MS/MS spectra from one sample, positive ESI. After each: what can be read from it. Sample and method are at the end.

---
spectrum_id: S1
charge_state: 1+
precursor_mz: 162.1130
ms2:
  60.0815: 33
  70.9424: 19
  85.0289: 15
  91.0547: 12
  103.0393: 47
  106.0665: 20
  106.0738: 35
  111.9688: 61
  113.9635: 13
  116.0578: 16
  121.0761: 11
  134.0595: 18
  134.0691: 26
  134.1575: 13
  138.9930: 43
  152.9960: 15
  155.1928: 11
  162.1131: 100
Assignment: Ion formula C7H16NO3+; adduct and structure open. It comes off at 12.1 min.

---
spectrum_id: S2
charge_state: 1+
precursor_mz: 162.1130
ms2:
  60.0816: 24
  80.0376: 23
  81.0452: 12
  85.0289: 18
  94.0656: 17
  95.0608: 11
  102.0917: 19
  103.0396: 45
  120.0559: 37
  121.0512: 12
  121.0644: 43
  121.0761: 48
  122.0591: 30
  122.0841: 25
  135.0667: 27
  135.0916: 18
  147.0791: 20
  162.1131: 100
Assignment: Ion formula C7H16NO3+; adduct and structure open. It comes off at 12.0 min.

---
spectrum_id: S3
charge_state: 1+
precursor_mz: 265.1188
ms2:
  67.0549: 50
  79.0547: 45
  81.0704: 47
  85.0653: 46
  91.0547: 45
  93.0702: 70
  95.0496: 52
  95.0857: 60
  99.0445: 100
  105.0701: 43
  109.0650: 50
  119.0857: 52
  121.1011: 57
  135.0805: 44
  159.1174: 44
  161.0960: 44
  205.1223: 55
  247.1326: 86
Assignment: Best ion formula, uncertain: C13H17N2O4+. This scan alone may not settle the call. It comes off at 12.1 min.
Candidates for C13H16N2O4 [M+H]+, with the chance of each: Phenylacetylglutamine, NC(=O)CCC(NC(=O)Cc1ccccc1)C(=O)O 17%; other 83%

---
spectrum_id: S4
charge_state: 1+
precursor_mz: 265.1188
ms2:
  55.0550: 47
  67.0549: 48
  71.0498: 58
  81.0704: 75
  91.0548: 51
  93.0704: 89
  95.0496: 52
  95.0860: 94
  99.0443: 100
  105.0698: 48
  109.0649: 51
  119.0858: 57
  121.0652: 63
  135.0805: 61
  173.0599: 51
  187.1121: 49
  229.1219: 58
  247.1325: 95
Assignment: Best ion formula, uncertain: C13H17N2O4+. This scan alone may not settle the call. It comes off at 12.1 min.

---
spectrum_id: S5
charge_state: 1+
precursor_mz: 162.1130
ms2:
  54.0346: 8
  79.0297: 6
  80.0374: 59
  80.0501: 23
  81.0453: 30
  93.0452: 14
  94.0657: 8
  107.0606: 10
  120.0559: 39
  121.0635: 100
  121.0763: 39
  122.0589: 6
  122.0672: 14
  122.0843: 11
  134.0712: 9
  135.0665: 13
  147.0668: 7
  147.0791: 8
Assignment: Ion formula C7H16NO3+; adduct and structure open. This scan alone may not settle the call. Some main peaks are unassigned, so the spectrum may be mixed. It comes off at 12.0 min.

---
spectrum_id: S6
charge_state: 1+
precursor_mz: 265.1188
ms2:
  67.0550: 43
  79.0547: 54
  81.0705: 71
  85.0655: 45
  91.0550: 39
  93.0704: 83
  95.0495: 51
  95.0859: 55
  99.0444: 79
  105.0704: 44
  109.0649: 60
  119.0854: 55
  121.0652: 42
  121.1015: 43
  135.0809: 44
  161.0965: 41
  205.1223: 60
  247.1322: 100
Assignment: Best ion formula, uncertain: C13H17N2O4+. This scan alone may not settle the call. It comes off at 12.2 min.
Candidates for C13H16N2O4 [M+H]+, with the chance of each: Phenylacetylglutamine, NC(=O)CCC(NC(=O)Cc1ccccc1)C(=O)O 17%; other 83%

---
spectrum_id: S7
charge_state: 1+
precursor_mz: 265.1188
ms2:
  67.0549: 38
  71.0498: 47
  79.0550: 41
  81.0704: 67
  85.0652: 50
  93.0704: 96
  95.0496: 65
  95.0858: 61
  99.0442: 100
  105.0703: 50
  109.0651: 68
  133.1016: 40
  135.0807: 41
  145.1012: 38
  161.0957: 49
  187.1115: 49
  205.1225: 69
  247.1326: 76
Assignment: Best ion formula, uncertain: C13H17N2O4+. This scan alone may not settle the call. It comes off at 12.1 min.

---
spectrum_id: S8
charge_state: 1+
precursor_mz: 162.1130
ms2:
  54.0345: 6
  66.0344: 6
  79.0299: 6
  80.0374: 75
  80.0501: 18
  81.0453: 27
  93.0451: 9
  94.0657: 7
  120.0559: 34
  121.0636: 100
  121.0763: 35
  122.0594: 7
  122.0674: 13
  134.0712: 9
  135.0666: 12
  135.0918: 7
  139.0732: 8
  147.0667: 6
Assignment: Ion formula C7H16NO3+; adduct and structure open. This scan alone may not settle the call. Some main peaks are unassigned, so the spectrum may be mixed. It comes off at 12.0 min.

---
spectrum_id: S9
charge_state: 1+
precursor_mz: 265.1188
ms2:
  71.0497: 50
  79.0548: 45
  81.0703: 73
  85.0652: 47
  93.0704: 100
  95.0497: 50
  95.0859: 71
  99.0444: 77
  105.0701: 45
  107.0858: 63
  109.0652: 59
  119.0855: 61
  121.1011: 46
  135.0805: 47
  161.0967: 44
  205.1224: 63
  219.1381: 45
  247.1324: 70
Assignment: Best ion formula, uncertain: C13H17N2O4+. This scan alone may not settle the call. It comes off at 12.1 min.

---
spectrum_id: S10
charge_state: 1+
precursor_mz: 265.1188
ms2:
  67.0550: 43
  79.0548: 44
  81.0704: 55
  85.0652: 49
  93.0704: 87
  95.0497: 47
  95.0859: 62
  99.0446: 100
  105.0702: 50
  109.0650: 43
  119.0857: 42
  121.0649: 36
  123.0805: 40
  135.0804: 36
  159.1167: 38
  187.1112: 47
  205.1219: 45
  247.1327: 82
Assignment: Best ion formula, uncertain: C13H17N2O4+. This scan alone may not settle the call. It comes off at 12.2 min.
Candidates for C13H16N2O4 [M+H]+, with the chance of each: Phenylacetylglutamine, NC(=O)CCC(NC(=O)Cc1ccccc1)C(=O)O 17%; other 83%

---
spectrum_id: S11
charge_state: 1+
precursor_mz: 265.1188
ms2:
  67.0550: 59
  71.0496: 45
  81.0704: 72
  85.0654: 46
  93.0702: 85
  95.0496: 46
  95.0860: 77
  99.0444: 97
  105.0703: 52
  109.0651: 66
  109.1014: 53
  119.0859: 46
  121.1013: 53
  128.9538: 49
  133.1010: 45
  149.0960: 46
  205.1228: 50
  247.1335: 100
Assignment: Best ion formula, uncertain: C13H17N2O4+. This scan alone may not settle the call. It comes off at 12.1 min.

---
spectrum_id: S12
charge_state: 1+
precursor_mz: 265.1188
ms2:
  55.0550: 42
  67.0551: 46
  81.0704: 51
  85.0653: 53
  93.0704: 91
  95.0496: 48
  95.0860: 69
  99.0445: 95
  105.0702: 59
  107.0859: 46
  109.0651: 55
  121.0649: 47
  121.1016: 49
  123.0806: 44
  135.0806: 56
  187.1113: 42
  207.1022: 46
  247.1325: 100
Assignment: Best ion formula, uncertain: C13H17N2O4+. This scan alone may not settle the call. It comes off at 12.2 min.
Candidates for C13H16N2O4 [M+H]+, with the chance of each: Phenylacetylglutamine, NC(=O)CCC(NC(=O)Cc1ccccc1)C(=O)O 17%; other 83%

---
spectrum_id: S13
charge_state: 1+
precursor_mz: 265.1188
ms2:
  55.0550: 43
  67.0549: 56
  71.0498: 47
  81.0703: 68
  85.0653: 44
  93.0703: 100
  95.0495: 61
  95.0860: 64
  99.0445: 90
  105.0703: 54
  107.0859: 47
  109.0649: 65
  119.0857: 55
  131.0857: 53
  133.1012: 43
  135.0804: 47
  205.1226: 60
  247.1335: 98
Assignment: Best ion formula, uncertain: C13H17N2O4+. This scan alone may not settle the call. It comes off at 12.2 min.
Candidates for C13H16N2O4 [M+H]+, with the chance of each: Phenylacetylglutamine, NC(=O)CCC(NC(=O)Cc1ccccc1)C(=O)O 17%; other 83%

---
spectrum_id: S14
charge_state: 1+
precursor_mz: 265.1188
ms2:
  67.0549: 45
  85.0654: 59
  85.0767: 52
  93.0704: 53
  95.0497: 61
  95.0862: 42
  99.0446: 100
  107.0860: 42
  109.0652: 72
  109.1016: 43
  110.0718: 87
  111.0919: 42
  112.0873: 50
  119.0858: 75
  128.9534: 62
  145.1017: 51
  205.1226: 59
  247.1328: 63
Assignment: Best ion formula, uncertain: C13H17N2O4+. This scan alone may not settle the call. It comes off at 12.1 min.

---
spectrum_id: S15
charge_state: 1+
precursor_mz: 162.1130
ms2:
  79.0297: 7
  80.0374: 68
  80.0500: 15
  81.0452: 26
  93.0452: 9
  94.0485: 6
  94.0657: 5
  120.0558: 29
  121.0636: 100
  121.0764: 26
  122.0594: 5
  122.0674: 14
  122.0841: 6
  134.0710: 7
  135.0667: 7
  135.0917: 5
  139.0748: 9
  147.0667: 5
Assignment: Ion formula C7H16NO3+; adduct and structure open. This scan alone may not settle the call. Some main peaks are unassigned, so the spectrum may be mixed. It comes off at 12.0 min.

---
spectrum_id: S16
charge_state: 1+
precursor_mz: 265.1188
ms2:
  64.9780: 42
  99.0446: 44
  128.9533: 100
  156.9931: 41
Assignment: Best ion formula, uncertain: C13H17N2O4+. This scan alone may not settle the call. It comes off at 12.0 min.

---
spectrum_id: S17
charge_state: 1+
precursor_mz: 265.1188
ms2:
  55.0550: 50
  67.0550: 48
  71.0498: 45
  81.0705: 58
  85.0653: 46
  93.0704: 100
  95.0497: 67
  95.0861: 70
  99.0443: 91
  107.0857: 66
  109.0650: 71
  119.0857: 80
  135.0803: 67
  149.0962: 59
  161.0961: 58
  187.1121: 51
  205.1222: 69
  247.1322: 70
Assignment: Best ion formula, uncertain: C13H17N2O4+. This scan alone may not settle the call. It comes off at 12.1 min.

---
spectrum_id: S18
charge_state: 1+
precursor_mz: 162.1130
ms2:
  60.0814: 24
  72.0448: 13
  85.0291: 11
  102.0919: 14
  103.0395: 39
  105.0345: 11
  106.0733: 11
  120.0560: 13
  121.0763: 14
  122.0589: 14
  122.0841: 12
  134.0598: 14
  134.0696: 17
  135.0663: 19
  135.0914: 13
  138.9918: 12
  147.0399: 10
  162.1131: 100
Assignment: Ion formula C7H16NO3+; adduct and structure open. It comes off at 12.1 min.

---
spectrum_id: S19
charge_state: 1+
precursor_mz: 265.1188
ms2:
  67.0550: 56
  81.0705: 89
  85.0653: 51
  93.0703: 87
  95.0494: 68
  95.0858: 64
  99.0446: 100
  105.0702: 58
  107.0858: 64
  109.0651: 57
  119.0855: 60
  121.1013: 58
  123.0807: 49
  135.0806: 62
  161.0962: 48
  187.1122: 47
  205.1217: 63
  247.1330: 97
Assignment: Best ion formula, uncertain: C13H17N2O4+. This scan alone may not settle the call. It comes off at 12.2 min.
Candidates for C13H16N2O4 [M+H]+, with the chance of each: Phenylacetylglutamine, NC(=O)CCC(NC(=O)Cc1ccccc1)C(=O)O 17%; other 83%

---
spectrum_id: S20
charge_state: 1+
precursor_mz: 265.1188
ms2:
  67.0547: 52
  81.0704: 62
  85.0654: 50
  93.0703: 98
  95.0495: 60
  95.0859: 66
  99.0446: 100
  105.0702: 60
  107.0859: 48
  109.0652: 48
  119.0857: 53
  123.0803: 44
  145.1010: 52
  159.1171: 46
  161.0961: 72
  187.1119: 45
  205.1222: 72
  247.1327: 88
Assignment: Best ion formula, uncertain: C13H17N2O4+. This scan alone may not settle the call. It comes off at 12.2 min.
Candidates for C13H16N2O4 [M+H]+, with the chance of each: Phenylacetylglutamine, NC(=O)CCC(NC(=O)Cc1ccccc1)C(=O)O 17%; other 83%

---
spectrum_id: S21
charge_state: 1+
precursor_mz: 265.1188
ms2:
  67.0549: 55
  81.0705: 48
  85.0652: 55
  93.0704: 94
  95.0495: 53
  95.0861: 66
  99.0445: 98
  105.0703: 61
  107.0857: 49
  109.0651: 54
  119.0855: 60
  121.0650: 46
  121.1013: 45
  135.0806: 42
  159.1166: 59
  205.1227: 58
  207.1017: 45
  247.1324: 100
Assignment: Best ion formula, uncertain: C13H17N2O4+. This scan alone may not settle the call. It comes off at 12.1 min.
Candidates for C13H16N2O4 [M+H]+, with the chance of each: Phenylacetylglutamine, NC(=O)CCC(NC(=O)Cc1ccccc1)C(=O)O 17%; other 83%

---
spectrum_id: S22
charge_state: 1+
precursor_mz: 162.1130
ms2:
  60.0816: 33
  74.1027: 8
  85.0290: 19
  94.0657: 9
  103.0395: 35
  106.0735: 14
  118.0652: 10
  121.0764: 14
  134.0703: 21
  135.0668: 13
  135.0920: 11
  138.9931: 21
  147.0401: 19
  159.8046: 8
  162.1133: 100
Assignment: Ion formula C7H16NO3+; adduct and structure open. It comes off at 12.1 min.

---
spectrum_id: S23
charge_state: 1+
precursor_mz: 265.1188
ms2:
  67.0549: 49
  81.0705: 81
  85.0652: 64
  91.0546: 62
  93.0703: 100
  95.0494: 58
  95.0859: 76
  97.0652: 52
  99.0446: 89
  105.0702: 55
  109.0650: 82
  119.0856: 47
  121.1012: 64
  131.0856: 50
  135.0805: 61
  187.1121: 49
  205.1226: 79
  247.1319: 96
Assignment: Best ion formula, uncertain: C13H17N2O4+. This scan alone may not settle the call. It comes off at 12.2 min.
Candidates for C13H16N2O4 [M+H]+, with the chance of each: Phenylacetylglutamine, NC(=O)CCC(NC(=O)Cc1ccccc1)C(=O)O 17%; other 83%

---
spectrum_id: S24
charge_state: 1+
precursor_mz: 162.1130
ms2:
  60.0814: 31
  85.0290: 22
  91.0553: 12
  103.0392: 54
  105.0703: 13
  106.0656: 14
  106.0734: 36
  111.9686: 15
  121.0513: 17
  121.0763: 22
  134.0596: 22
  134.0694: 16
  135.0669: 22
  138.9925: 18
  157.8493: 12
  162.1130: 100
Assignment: Ion formula C7H16NO3+; adduct and structure open. It comes off at 12.1 min.

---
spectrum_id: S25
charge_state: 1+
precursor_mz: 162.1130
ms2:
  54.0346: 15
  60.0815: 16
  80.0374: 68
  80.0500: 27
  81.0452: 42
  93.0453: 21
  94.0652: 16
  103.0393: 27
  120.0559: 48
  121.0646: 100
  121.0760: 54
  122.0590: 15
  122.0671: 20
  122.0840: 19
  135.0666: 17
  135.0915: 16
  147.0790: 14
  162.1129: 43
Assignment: Ion formula C7H16NO3+; adduct and structure open. This scan alone may not settle the call. It comes off at 12.0 min.

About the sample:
Source given for the study: chemicals
Acquired on: Q Exactive Plus
Study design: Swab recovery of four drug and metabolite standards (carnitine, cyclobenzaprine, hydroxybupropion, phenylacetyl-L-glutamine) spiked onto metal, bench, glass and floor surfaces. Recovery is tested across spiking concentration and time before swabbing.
Sample: dose: 0.00001 uM; material: hydroxybupropion; setting: Metal surface; time: 20160 min
Data set: Swabbing Project Massive Documents data
Keywords: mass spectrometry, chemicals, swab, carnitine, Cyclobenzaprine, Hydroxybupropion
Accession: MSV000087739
